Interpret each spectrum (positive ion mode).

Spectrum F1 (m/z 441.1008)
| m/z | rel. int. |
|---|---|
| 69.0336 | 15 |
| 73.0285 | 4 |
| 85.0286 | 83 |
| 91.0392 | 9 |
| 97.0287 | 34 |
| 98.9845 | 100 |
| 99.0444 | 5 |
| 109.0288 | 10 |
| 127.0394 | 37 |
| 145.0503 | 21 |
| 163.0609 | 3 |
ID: Likely formula C12H25O15P ([M+H]+, ion C12H26O15P+). Estimated probability 0.86. Elutes at 0.8 min.
Peaks:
69.0336 = C4H5O+
85.0286 = C4H5O2+
91.0392 = C3H7O3+
97.0287 = C5H5O2+
98.9845 = H4O4P+
99.0444 = C5H7O2+
109.0288 = C6H5O2+
127.0394 = C6H7O3+

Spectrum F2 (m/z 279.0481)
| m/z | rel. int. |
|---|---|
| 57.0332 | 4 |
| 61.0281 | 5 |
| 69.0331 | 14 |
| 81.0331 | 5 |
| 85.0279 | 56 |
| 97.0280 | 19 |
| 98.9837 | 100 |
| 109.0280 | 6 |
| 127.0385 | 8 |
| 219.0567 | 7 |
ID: Tentatively O=P(O)(O)OC(O)C(O)C(O)C(O)C(O)CO (C6H15O10P, [M+H]+). Class: Organic phosphoric acids and derivatives. Estimated probability 0.54. Elutes at 0.8 min.
Chance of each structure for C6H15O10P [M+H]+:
O=P(O)(O)OC(O)C(O)C(O)C(O)C(O)CO (54%)
something else (46%)
Peaks:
57.0332 = C3H5O+
61.0281 = C2H5O2+
69.0331 = C4H5O+
81.0331 = C5H5O+
85.0279 = C4H5O2+
97.0280 = C5H5O2+
98.9837 = H4O4P+
109.0280 = C6H5O2+
127.0385 = C6H7O3+

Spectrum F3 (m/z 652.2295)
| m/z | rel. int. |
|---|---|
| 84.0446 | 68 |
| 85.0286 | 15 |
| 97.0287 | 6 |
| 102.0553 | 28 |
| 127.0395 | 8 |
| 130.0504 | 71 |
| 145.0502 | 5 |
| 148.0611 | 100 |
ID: By mass alone: 148.0611 C6H6N5+, 145.0502 C7H5N4+, 102.0553 C4H8NO2+, 97.0287 C5H5O2+, 85.0286 C4H5O2+, 84.0446 C4H6NO+. No confident formula. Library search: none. Elutes at 0.8 min.

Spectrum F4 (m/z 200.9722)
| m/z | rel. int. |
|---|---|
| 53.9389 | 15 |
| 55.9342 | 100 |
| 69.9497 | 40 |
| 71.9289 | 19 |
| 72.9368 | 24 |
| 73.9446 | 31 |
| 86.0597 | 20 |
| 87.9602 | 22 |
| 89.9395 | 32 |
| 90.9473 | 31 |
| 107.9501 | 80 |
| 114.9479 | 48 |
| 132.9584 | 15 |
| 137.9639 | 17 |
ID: Reads as inorganic or metal-containing ion. Estimated probability 0.80. Elutes at 0.9 min.

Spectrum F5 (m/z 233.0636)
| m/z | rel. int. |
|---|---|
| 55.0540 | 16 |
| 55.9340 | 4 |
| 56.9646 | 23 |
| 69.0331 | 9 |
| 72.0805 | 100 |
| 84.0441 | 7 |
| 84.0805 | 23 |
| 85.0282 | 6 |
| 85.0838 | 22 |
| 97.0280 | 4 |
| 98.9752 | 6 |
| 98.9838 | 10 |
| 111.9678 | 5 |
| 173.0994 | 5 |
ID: By mass alone: 85.0282 C4H5O2+, 84.0441 C4H6NO+, 69.0331 C4H5O+, 55.0540 C4H7+. No confident formula. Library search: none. Elutes at 0.9 min.

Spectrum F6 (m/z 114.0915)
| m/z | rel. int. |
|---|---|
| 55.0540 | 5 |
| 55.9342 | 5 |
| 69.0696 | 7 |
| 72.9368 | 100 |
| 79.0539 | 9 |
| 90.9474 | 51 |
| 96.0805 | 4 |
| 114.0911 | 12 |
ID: Best ion formula, uncertain: C6H12NO+. Some main peaks are unassigned, so the spectrum may be mixed. Elutes at 0.9 min.

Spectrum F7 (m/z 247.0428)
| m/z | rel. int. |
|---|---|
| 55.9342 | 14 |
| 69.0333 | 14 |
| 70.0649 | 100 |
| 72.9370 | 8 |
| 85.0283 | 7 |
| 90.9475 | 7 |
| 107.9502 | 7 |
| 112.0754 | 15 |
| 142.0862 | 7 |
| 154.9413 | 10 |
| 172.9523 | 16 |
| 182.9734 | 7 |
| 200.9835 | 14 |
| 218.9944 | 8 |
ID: By mass alone: 85.0283 C4H5O2+, 69.0333 C4H5O+. No confident formula. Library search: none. Elutes at 0.9 min.

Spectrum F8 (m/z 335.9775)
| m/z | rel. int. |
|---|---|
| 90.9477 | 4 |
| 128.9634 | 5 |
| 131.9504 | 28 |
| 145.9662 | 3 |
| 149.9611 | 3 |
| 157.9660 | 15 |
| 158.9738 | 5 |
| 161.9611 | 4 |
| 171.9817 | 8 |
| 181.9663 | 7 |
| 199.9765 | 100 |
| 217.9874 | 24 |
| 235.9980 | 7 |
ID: Reads as inorganic or metal-containing ion. Estimated probability 0.80. Elutes at 0.9 min.

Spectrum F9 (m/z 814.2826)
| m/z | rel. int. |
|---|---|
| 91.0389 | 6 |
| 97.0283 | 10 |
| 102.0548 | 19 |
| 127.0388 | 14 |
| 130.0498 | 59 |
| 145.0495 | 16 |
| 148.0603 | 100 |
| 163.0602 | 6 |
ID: By mass alone: 130.0498 C5H8NO3+, 127.0388 C6H7O3+, 102.0548 C4H8NO2+, 97.0283 C5H5O2+, 91.0389 C3H7O3+. No confident formula. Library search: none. Elutes at 0.8 min.

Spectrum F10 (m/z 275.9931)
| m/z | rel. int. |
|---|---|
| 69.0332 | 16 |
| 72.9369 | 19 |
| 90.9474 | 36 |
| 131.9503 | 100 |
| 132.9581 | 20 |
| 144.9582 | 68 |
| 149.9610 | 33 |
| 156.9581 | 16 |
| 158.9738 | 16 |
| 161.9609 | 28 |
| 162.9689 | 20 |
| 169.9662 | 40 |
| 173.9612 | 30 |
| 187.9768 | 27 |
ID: Reads as inorganic or metal-containing ion. Estimated probability 0.80. Elutes at 0.8 min.

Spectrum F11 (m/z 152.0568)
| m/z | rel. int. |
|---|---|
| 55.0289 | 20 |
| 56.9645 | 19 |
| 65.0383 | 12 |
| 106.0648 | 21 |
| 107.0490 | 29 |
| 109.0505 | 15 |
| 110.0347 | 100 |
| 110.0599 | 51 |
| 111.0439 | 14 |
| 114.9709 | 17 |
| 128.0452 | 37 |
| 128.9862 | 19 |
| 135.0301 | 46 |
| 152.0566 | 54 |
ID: The ion is C5H6N5O+. Elutes at 0.9 min.

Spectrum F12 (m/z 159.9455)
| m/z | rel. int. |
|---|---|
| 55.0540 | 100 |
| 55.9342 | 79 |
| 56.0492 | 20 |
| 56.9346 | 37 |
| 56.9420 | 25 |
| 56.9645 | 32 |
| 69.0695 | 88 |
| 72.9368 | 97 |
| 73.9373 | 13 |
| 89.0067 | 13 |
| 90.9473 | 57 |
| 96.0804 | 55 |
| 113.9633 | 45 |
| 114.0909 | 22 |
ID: Likely iron adduct ion: FeC3H4O4+. Estimated probability 0.97. Elutes at 0.9 min.

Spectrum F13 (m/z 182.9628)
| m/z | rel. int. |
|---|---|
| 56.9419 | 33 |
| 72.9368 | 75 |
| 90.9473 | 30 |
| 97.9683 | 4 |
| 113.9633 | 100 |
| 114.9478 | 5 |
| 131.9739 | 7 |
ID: Reads as inorganic or metal-containing ion. Estimated probability 0.80. Elutes at 0.7 min.

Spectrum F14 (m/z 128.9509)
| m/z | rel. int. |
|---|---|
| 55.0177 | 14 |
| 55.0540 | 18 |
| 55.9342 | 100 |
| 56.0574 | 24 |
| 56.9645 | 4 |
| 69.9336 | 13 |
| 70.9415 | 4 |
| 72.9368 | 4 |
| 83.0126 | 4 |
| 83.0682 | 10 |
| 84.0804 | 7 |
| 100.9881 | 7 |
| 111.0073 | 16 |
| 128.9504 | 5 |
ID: Likely iron adduct ion: FeC2H3NO2+. Estimated probability 0.97. Elutes at 0.9 min.

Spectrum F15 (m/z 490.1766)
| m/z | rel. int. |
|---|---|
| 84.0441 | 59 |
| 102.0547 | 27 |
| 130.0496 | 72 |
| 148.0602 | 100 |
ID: Likely magnesium adduct ion: MgC17H30N4O11+. Estimated probability 0.56. Elutes at 0.8 min.

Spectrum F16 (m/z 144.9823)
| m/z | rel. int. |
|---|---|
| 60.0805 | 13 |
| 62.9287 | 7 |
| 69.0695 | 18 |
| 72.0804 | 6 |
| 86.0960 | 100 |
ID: No confident formula. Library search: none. Elutes at 0.7 min.

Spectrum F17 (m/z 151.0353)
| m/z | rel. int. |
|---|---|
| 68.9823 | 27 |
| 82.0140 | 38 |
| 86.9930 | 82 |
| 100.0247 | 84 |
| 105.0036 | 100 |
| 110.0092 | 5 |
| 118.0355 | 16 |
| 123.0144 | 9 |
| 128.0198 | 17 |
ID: Likely magnesium adduct ion: MgC5H7N2O2+. Estimated probability 0.59. Elutes at 0.7 min.

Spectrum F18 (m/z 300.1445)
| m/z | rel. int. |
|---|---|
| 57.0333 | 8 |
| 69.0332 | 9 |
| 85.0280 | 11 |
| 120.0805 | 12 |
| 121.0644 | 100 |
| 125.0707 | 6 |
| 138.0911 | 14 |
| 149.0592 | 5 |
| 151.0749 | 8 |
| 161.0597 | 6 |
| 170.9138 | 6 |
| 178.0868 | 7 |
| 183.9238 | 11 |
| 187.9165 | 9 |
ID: Likely formula C14H21NO6 ([M+H]+, ion C14H22NO6+). Estimated probability 0.78. Elutes at 0.9 min.
Peaks:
57.0333 = C3H5O+
69.0332 = C4H5O+
85.0280 = C4H5O2+
120.0805 = C8H10N+
121.0644 = C8H9O+
138.0911 = C8H12NO+
149.0592 = C9H9O2+
151.0749 = C9H11O2+
161.0597 = C10H9O2+

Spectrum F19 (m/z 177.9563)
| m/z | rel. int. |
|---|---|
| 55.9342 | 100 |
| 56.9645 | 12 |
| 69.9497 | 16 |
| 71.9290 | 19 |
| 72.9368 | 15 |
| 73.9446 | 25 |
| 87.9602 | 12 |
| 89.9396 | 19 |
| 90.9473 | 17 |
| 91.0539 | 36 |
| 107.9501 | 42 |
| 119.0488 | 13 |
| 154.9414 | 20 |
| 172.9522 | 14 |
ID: Reads as inorganic or metal-containing ion. Estimated probability 0.80. Elutes at 0.9 min.

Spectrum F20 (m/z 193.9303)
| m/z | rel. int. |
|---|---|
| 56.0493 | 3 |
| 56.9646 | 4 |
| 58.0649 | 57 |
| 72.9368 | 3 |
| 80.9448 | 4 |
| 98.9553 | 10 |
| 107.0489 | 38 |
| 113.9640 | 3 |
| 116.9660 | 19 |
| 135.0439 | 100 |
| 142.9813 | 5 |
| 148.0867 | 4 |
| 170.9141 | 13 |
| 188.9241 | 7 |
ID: No confident formula. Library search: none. Elutes at 0.9 min.

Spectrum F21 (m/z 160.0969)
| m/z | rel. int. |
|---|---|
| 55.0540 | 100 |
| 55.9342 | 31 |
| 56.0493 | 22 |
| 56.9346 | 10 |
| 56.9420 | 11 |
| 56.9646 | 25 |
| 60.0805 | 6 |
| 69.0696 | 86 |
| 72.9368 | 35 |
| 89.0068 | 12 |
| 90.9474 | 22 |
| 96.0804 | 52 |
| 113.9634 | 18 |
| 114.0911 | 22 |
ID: Likely formula C7H13NO3 ([M+H]+, ion C7H14NO3+). Class: Carboxylic acids and derivatives. Estimated probability 0.85. Elutes at 0.9 min.
Peaks:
55.0540 = C4H7+
56.0493 = C3H6N+
60.0805 = C3H10N+
69.0696 = C5H9+
96.0804 = C6H10N+
114.0911 = C6H12NO+

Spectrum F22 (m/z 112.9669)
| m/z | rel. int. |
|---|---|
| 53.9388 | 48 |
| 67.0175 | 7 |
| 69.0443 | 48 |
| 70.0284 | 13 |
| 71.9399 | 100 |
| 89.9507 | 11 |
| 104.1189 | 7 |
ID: No confident formula. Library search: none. Elutes at 0.7 min.

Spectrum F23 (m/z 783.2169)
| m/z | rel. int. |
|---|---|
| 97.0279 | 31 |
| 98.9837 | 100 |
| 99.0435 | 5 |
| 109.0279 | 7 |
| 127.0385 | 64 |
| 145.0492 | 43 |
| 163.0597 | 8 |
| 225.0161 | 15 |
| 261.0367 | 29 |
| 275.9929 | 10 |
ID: By mass alone: 163.0597 C6H11O5+, 145.0492 C6H9O4+, 127.0385 C6H7O3+, 109.0279 C6H5O2+, 97.0279 C5H5O2+. No confident formula. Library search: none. Elutes at 0.8 min.

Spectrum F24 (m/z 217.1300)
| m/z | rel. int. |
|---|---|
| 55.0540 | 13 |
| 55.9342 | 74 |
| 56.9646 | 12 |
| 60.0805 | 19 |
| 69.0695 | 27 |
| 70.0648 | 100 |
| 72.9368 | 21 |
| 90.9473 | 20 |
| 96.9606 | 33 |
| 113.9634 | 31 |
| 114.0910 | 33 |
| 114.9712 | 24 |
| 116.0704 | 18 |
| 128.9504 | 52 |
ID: Best ion formula, uncertain: C8H17N4O3+. This ion alone may not settle the call. Some main peaks are unassigned, so the spectrum may be mixed. Elutes at 0.9 min.

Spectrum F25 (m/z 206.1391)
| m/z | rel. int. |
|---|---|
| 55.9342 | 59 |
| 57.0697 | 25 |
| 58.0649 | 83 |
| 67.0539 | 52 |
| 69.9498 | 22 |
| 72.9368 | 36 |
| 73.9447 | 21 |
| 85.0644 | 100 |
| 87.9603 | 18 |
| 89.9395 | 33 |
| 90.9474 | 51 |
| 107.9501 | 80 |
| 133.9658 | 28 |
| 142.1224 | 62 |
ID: Best ion formula, uncertain: C9H20NO4+. This ion alone may not settle the call. Some main peaks are unassigned, so the spectrum may be mixed. Elutes at 0.9 min.

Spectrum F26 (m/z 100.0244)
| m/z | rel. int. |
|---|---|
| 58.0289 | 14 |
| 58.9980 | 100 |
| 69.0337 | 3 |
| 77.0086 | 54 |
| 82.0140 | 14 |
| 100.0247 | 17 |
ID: Likely magnesium adduct ion: MgC2H6NO2+. This scan alone may not settle the call. Estimated probability 0.86. Elutes at 0.7 min.

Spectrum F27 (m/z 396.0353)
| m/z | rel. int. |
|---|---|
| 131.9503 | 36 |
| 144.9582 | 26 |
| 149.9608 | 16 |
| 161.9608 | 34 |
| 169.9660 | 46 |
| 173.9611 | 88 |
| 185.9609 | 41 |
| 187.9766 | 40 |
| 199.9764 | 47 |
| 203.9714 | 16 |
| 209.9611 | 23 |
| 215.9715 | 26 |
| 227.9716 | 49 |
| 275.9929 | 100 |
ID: Reads as inorganic or metal-containing ion. Estimated probability 0.80. Elutes at 0.9 min.

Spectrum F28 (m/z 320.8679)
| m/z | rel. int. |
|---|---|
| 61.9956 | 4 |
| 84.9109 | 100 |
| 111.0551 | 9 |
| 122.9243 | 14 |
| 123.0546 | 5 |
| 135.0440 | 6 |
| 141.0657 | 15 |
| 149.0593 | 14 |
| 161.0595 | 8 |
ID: By mass alone: 111.0551 C5H7N2O+. No confident formula. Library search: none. Elutes at 0.8 min.

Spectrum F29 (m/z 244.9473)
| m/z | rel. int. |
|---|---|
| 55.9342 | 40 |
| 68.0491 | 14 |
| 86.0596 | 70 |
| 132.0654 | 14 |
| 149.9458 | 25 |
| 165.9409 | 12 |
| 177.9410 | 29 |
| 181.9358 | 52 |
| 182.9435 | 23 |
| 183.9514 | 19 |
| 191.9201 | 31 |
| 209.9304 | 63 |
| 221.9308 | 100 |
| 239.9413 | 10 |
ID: Reads as inorganic or metal-containing ion. Estimated probability 0.80. Elutes at 0.7 min.

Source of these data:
Source: Piper nigrum
Method: Orbitrap ID-X, LC-MS/MS
Dataset: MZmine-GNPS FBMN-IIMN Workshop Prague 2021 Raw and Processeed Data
